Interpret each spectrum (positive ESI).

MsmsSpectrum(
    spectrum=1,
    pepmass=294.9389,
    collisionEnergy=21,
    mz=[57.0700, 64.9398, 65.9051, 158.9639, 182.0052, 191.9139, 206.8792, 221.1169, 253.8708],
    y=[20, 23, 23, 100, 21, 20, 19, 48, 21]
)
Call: Likely inorganic or metal-containing ion. The spectrum may be mixed. Eluted at 17.2 min.

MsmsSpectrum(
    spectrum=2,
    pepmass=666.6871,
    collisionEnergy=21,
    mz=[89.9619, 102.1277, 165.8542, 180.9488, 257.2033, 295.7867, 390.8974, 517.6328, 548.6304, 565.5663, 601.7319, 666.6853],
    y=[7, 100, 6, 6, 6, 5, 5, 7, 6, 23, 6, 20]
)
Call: Likely inorganic or metal-containing ion. Eluted at 17.1 min.

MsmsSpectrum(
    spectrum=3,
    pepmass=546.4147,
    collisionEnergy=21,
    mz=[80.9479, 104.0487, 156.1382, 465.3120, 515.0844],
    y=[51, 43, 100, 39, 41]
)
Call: Tentative composition C33H56NO5+. A better scan would help confirm this. Eluted at 17.2 min.
Peaks:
  m/z 104.0487 C7H6N+
  m/z 156.1382 C9H18NO+

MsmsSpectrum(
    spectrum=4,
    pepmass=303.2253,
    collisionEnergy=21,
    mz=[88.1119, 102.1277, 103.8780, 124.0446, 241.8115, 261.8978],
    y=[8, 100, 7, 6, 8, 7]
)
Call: Unknown. Eluted at 17.2 min.

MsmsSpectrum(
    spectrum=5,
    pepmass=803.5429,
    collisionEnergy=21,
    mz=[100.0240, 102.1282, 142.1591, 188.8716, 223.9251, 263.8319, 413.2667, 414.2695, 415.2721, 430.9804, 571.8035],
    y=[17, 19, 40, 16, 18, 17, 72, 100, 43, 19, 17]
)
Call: Tentative composition C48H76NaO8+. Much of the strong signal is not assigned to this ion. Eluted at 17.2 min.

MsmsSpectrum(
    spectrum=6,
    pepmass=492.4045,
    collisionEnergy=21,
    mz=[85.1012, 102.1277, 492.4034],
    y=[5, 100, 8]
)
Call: Tentative composition C30H54NO4+. Eluted at 17.1 min.
Peaks:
  m/z 85.1012 C6H13+
  m/z 102.1277 C6H16N+
  m/z 492.4034 C30H54NO4+ precursor

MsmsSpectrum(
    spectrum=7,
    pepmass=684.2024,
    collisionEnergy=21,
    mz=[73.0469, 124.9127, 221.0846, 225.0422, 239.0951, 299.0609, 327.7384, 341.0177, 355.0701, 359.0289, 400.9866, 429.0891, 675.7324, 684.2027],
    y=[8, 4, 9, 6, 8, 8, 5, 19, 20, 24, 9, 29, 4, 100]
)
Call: Likely siloxane background ion. Eluted at 17.2 min.

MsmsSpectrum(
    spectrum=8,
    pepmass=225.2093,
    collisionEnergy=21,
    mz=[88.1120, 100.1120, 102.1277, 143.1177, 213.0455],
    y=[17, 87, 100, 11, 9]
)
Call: No annotation. The spectrum may be mixed. Eluted at 17.2 min.

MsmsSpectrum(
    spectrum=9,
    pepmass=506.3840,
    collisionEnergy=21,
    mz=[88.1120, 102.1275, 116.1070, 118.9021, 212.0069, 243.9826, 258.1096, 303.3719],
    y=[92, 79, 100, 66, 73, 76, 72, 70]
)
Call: C30H52NO5+; most likely C30H51NO5 as [M+H]+. No structure assigned. Eluted at 17.2 min.

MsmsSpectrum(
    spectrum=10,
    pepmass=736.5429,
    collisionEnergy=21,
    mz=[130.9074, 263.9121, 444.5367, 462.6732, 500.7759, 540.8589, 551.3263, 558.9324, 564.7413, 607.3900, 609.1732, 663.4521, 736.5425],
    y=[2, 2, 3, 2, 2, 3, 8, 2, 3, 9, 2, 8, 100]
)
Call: Tentative composition C51H71NNaO+. A better scan would help confirm this. Eluted at 17.2 min.

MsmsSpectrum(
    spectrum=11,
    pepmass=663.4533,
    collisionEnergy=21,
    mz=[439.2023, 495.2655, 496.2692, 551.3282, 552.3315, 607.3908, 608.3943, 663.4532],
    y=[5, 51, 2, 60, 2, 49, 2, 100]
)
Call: Likely Tris(2,4-di-tert-butylphenyl)phosphate, CC(C)(C)c1ccc(OP(=O)(Oc2ccc(C(C)(C)C)cc2C(C)(C)C)Oc2ccc(C(C)(C)C)cc2C(C)(C)C)c(C(C)(C)C)c1 (C42H63O4P, [M+H]+). Class: Organic phosphoric acids and derivatives. Eluted at 17.2 min.
Chance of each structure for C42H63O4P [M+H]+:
  Tris(2,4-di-tert-butylphenyl)phosphate, CC(C)(C)c1ccc(OP(=O)(Oc2ccc(C(C)(C)C)cc2C(C)(C)C)Oc2ccc(C(C)(C)C)cc2C(C)(C)C)c(C(C)(C)C)c1 (81%)
  something else (19%)
Peaks:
  m/z 439.2023 C26H32O4P+
  m/z 495.2655 C30H40O4P+ loss of C12H24
  m/z 551.3282 C34H48O4P+ loss of C8H16
  m/z 607.3908 C38H56O4P+ loss of C4H8
  m/z 663.4532 C42H64O4P+ precursor

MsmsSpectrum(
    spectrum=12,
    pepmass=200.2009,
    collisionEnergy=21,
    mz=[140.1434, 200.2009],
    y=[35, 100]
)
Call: C12H26NO+; most likely C12H25NO as [M+H]+. No structure assigned. Eluted at 17.2 min.
Peaks:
  m/z 140.1434 C9H18N+ loss of C3H8O
  m/z 200.2009 C12H26NO+ precursor

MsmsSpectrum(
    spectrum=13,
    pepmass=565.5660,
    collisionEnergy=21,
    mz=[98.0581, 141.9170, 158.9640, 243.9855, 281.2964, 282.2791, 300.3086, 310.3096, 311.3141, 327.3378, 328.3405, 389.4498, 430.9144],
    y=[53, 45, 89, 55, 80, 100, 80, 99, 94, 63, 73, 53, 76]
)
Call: The ion is C36H73N2O2+. A better scan would help confirm this. Much of the strong signal is not assigned to this ion. Eluted at 17.2 min.

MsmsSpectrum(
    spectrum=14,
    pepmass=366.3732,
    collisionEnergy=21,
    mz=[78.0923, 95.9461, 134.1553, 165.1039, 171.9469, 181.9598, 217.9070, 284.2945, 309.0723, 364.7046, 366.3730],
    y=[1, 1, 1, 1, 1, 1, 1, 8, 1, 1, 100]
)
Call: The ion is C24H48NO+. A better scan would help confirm this. Eluted at 17.2 min.
Peaks:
  m/z 284.2945 C18H38NO+ loss of C6H10
  m/z 366.3730 C24H48NO+ precursor

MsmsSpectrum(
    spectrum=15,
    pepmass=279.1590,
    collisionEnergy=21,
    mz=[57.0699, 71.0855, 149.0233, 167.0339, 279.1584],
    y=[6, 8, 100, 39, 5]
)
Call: [M+H]+ of C16H22O4; best candidate, uncertain: MEHP, CCCCC(CC)COC(=O)c1ccccc1C(=O)O. Eluted at 17.2 min.
Chance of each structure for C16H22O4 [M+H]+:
  MEHP, CCCCC(CC)COC(=O)c1ccccc1C(=O)O (67%)
  Octyl hydrogen phthalate, CCCCCCCCOC(=O)c1ccccc1C(=O)O (4%)
  something else (29%)
Peaks:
  m/z 57.0699 C4H9+
  m/z 71.0855 C5H11+
  m/z 149.0233 C8H5O3+ loss of C8H18O
  m/z 167.0339 C8H7O4+ loss of C8H16
  m/z 279.1584 C16H23O4+ precursor

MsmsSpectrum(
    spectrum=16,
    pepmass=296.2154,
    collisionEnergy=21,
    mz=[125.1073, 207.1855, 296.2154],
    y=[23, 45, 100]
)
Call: Candidate ion formulas, none certain: C16H30N3S+ 0.89. Top candidate: [M+H]+ of C16H29N3S. If C16H30N3S+: fragment formulas: 207.1855 C13H23N2+, 125.1073 C7H13N2+. Eluted at 17.2 min.

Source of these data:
Source: Homo sapiens; human cytomegalovirus
Acquired on: Thermo Orbitrap Exploris 240
Preparation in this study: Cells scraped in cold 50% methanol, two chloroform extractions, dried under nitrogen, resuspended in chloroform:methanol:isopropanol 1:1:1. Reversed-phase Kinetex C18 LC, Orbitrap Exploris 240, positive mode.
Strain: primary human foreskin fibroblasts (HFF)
Time: 72 hours post infection
Material: cultured primary fibroblast cells
Method: positive mode, reversed phase C18
Dose: 100 ug/mL
Treatment: HCMV infection with phosphonoacetic acid
Project: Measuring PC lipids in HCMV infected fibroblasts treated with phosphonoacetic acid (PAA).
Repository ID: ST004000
